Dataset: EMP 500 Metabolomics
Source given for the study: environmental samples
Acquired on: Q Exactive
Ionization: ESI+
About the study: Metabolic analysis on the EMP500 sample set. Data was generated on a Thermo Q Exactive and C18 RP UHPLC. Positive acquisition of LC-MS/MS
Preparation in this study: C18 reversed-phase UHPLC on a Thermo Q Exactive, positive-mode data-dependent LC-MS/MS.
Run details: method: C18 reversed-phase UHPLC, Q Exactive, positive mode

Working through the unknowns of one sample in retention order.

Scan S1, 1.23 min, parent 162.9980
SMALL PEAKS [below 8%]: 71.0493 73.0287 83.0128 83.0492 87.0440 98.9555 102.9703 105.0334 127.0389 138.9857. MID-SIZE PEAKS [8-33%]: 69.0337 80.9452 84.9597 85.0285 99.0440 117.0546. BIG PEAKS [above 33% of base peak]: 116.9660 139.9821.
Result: Likely inorganic or metal-containing ion. This scan alone may not settle the call. (p = 0.78)

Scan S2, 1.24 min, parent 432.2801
SMALL PEAKS [below 8%]: 87.0442 [C4H7O2+] 107.0704 221.1384. MID-SIZE PEAKS [8-33%]: 177.1123 [C8H17O4+ from *CCOCCOCCOCCO] 415.2542 [C18H39O10+]. BIG PEAKS [above 33% of base peak]: 89.0597 [C4H9O2+ from *CCOCCO] 133.0859 [C6H13O3+ from *CCOCCOCCO].
Result: Likely Nonaethylene glycol, OCCOCCOCCOCCOCCOCCOCCOCCOCCO (C18H38O10, [M+NH4]+). Class: Organooxygen compounds. (p = 0.88).
Ranked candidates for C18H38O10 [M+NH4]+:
  Nonaethylene glycol, OCCOCCOCCOCCOCCOCCOCCOCCOCCO: 88%
  other: 12%

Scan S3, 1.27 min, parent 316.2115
SMALL PEAKS [below 8%]: 57.0703 81.0701 [C6H9+] 84.0808 [C5H10N+] 85.0648 [C5H9O+] 86.0964 87.0440 99.0441 [C5H7O2+] 102.0913 [C5H12NO+] 115.0389 [C5H7O3+] 149.0598 184.1688 217.1269. MID-SIZE PEAKS [8-33%]: 58.0656 [C3H8N+] 123.1167 [C9H15+] 159.0652 [C7H11O4+] 176.0918 [C7H14NO4+]. BIG PEAKS [above 33% of base peak]: 216.1232 [C10H18NO4+] 316.2109 [C16H30NO5+ (precursor)].
Result: Tentatively COC(=O)CCC(=O)OCCN1C(C)(C)CC(O)CC1(C)C (C16H29NO5, [M+H]+). (p = 0.65).
Ranked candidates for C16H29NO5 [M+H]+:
  COC(=O)CCC(=O)OCCN1C(C)(C)CC(O)CC1(C)C: 65%
  C=C(CC(=O)OC)OOCCN1C(C)(C)CC(O)CC1(C)C: 6%
  COC(=O)CCC(=O)OCCN1C(C)(C)CCC(O)C1(C)C: 3%
  other: 26%

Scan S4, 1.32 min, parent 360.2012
SMALL PEAKS [below 8%]: 62.0606 78.9633 80.1025 80.9478 81.0701 [C6H9+] 84.0809 86.0964 [C5H12N+] 91.1230 97.0286 313.2851. MID-SIZE PEAKS [8-33%]: 85.0283 [C4H5O2+] 123.1168 [C9H15+] 127.0391 [C6H7O3+] 145.0495 [C6H9O4+]. BIG PEAKS [above 33% of base peak]: 102.0914 [C5H12NO+] 360.2015 [C17H30NO7+ (precursor)].
Result: Likely formula C17H29NO7 ([M+H]+, ion C17H30NO7+). This scan alone may not settle the call. (p = 0.83).
Ranked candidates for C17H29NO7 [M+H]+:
  CC1(C)CC(OC(=O)CC(CC(=O)O)C(=O)O)CC(C)(C)N1CCO (in silico): 11%
  other: 89%

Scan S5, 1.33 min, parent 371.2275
SMALL PEAKS [below 8%]: 73.0287 87.0440 [C4H7O2+] 90.0631 247.1186 327.2015 371.2259 [C16H35O9+ (precursor)]. MID-SIZE PEAKS [8-33%]: 177.1121 [C8H17O4+ from *CCOCCOCCOCCO]. BIG PEAKS [above 33% of base peak]: 89.0597 [C4H9O2+ from *CCOCCO] 133.0858 [C6H13O3+ from *CCOCCOCCO].
Result: Likely Octaethylene glycol, OCCOCCOCCOCCOCCOCCOCCOCCO (C16H34O9, [M+H]+). Class: Organooxygen compounds. (p = 0.73).
Ranked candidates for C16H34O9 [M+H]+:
  Octaethylene glycol, OCCOCCOCCOCCOCCOCCOCCOCCO: 73%
  other: 27%

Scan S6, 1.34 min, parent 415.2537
SMALL PEAKS [below 8%]: 73.0288 [C3H5O2+] 87.0441 [C4H7O2+] 107.0703 371.2270. MID-SIZE PEAKS [8-33%]: 177.1122 [C8H17O4+]. BIG PEAKS [above 33% of base peak]: 89.0598 [C4H9O2+] 133.0859 [C6H13O3+].
Result: Tentatively Nonaethylene glycol, OCCOCCOCCOCCOCCOCCOCCOCCOCCO (C18H38O10, [M+H]+). Class: Organooxygen compounds. (p = 0.66).
Ranked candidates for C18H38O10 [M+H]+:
  Nonaethylene glycol, OCCOCCOCCOCCOCCOCCOCCOCCOCCO: 66%
  other: 34%

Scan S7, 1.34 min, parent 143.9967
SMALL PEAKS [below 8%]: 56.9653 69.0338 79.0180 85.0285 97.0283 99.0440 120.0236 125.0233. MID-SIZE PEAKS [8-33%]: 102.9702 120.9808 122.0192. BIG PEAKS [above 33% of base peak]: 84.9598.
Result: Likely inorganic or metal-containing ion. (p = 0.80)

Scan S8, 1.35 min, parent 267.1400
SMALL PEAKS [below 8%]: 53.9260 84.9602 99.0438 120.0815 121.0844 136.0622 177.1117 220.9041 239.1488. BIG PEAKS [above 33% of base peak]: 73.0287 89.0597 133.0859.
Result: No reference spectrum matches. No formula scored well. Low-mass fragments fit 89.0597 C4H9O2+, 73.0287 C3H5O2+. Commonly read as 89.0597 (polyethylene glycol unit), though other structures fit.

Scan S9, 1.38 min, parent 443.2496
SMALL PEAKS [below 8%]: 102.0910 135.0274. BIG PEAKS [above 33% of base peak]: 73.0286 [C3H5O2+] 89.0596 [C4H9O2+] 133.0858 [C6H13O3+].
Result: Likely formula C19H38O11 ([M+H]+, ion C19H39O11+). (p = 0.76).
Ranked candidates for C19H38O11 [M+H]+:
  O=COCCOCCOCCOCCOCCOCCOCCOCCOCCO (in silico): 17%
  O=C(O)CCOCCOCCOCCOCCOCCOCCOCCOCCO: 5%
  other: 78%

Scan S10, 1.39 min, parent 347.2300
SMALL PEAKS [below 8%]: 81.0697 [C6H9+] 89.0598 [C4H9O2+] 103.0946 124.1201 137.9216 195.8760 308.8970. MID-SIZE PEAKS [8-33%]: 62.0604 [C2H8NO+] 106.0862 [C4H12NO2+] 123.1166 [C9H15+]. BIG PEAKS [above 33% of base peak]: 102.0913 [C5H12NO+] 145.0494 [C6H9O4+] 146.1176 [C7H16NO2+] 347.2262 [C15H31N4O5+ (precursor)].
Result: Tentative composition C15H31N4O5+. This scan alone may not settle the call. (p = 0.73)

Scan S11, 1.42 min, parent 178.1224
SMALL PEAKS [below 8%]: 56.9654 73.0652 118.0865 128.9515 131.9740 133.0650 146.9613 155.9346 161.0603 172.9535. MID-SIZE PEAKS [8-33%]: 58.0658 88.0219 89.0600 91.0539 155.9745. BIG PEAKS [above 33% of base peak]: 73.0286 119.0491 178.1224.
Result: Tentative composition C11H16NO+.

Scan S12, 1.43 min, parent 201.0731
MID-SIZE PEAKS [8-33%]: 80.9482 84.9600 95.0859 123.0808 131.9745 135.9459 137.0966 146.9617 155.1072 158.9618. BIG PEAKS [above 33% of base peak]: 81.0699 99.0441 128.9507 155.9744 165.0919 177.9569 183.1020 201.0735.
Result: Likely inorganic or metal-containing ion. This scan alone may not settle the call. (p = 0.78)

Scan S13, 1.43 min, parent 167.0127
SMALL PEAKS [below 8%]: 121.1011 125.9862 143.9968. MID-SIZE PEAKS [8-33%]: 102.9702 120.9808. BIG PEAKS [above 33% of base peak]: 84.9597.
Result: Probably not a sample metabolite as such: calcium adduct ion, CaC5H7N2O2+. (p = 0.89)

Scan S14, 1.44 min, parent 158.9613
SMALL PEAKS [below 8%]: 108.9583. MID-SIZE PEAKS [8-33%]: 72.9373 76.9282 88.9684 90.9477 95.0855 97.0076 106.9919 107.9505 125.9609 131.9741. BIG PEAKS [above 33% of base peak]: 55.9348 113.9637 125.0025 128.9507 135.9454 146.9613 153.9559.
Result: Likely inorganic or metal-containing ion. (p = 0.80)

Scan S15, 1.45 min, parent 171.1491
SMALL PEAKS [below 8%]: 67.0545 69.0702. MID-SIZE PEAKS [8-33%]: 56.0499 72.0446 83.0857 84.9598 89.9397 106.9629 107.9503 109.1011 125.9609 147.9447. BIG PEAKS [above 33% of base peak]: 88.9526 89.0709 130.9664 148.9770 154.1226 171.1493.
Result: Tentative composition C9H19N2O+. Some main peaks are unassigned, so the spectrum may be mixed.
